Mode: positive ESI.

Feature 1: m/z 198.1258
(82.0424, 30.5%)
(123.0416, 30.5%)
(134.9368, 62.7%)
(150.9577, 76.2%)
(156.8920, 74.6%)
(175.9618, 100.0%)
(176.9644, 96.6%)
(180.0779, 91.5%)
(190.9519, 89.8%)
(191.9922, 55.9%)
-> Composition C14H16N+; not identified further. A better scan would help confirm this. Retention time: 598 s.

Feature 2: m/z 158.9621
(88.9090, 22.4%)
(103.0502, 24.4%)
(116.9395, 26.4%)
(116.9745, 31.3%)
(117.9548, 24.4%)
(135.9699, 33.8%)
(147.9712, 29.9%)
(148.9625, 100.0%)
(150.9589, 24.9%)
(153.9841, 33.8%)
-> Likely inorganic or metal-containing ion. A better scan would help confirm this. Retention time: 597 s.

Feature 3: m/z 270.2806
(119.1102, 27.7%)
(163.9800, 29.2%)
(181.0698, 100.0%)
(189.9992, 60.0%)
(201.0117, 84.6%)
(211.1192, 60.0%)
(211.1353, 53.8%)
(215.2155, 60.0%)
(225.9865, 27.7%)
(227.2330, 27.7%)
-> Ion formula probably C17H36NO+. A better scan would help confirm this. Retention time: 590 s.

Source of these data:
MS platform: maXis
Study design: Staphylococcus strains isolated from healthy human skin were cultured and their extracts analysed by LC-MS/MS. The data were used to find non-ribosomal peptides (e.g. lugdunin) by matching spectra to genomes. Some extracts were cleaned with a phospholipid removal kit and others were not.
This injection: run type: blank
Dataset: Staphylococcus healthy skin isolates
Repository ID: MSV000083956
